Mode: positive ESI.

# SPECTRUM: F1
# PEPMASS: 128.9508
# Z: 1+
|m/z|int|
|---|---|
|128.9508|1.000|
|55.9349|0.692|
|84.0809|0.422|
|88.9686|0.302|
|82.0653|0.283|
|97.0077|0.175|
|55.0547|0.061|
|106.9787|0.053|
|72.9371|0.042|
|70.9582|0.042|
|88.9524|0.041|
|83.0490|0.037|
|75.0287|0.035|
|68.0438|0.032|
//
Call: Likely inorganic or metal-containing ion. RT 2.0 min.

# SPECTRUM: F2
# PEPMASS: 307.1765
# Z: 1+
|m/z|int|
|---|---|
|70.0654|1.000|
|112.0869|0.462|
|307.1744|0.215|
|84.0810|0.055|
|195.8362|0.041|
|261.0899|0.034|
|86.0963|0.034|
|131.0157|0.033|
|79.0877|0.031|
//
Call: Best ion formula, uncertain: C15H23N4O3+. A better scan would help confirm this. RT 2.1 min.
Assigned peaks: 307.1744 precursor; 112.0869 C5H10N3+; 84.0810 C5H10N+; 70.0654 C4H8N+

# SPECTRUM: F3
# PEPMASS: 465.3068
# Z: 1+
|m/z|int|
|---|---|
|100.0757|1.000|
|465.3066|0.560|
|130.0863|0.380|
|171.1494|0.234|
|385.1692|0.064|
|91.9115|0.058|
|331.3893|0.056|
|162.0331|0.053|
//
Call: Likely formula C24H40N4O5 ([M+H]+, ion C24H41N4O5+). A better scan would help confirm this. RT 2.1 min.
Assigned peaks: 465.3066 precursor; 171.1494 C9H19N2O+; 130.0863 C6H12NO2+; 100.0757 C5H10NO+

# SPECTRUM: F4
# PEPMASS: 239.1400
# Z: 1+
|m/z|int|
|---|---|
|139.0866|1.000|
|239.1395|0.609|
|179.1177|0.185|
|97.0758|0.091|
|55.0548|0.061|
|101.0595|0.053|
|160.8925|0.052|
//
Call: Best ion formula, uncertain: C12H19N2O3+. A better scan would help confirm this. RT 2.1 min.
Assigned peaks: 239.1395 precursor; 179.1177 C10H15N2O+; 139.0866 C7H11N2O+; 101.0595 C5H9O2+; 97.0758 C5H9N2+; 55.0548 C4H7+

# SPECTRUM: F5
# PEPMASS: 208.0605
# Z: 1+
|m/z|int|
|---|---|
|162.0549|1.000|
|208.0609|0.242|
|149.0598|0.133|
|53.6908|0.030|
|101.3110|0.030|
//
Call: Best ion formula, uncertain: C10H10NO4+. RT 2.1 min.
Assigned peaks: 208.0609 precursor; 162.0549 C9H8NO2+; 149.0598 C9H9O2+

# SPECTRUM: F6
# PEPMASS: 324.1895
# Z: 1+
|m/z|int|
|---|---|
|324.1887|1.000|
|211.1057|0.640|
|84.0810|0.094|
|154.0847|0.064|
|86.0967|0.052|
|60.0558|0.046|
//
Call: Best ion formula, uncertain: C14H27N3NaO4+. RT 2.1 min.
Assigned peaks: 324.1887 precursor; 211.1057 C8H16N2NaO3+; 154.0847 C6H13NNaO2+; 86.0967 C5H12N+; 84.0810 C5H10N+

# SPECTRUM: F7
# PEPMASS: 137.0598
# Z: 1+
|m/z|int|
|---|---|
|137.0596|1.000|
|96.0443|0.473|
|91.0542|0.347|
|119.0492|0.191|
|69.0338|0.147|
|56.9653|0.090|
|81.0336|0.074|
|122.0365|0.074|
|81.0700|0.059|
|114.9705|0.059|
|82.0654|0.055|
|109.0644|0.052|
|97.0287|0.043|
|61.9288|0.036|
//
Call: Ion formula C8H9O2+; adduct and structure open. A better scan would help confirm this. RT 2.1 min.
Assigned peaks: 137.0596 precursor; 122.0365 C7H6O2+•; 119.0492 C8H7O+; 109.0644 C7H9O+; 97.0287 C5H5O2+; 91.0542 C7H7+; 81.0700 C6H9+; 81.0336 C5H5O+; 69.0338 C4H5O+

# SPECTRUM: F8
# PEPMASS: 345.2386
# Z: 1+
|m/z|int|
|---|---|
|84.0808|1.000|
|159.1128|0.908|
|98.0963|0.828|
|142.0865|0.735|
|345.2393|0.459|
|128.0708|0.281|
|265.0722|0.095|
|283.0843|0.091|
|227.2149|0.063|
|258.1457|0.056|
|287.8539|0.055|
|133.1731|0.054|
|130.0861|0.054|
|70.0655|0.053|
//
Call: Likely formula C17H32N2O5 ([M+H]+, ion C17H33N2O5+). A better scan would help confirm this. RT 2.1 min.
Ranked candidates for C17H32N2O5 [M+H]+: 11% NCCCCC(NC(=O)CCCCCCCCCC(=O)O)C(=O)O (in silico); 89% something else
Assigned peaks: 345.2393 precursor; 159.1128 C7H15N2O2+; 142.0865 C7H12NO2+; 130.0861 C6H12NO2+; 128.0708 C6H10NO2+; 98.0963 C6H12N+; 84.0808 C5H10N+; 70.0655 C4H8N+

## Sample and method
Organism or sample type: Mus musculus
Mass spectrometer: Q Exactive
Preparation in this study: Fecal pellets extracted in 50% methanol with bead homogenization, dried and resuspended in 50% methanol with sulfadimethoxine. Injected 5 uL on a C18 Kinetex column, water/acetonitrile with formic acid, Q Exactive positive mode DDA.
Latitude and longitude as deposited: 40.10 N, 107.25 W
Social defeat: SD
Treatment: vehicle (borate-buffered saline)
Material: feces
Setting: normal light:dark cycle
Strain: C57BL/6N
Method: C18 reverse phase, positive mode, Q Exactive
Time: day -1
Data set: ONR Primary - Stool
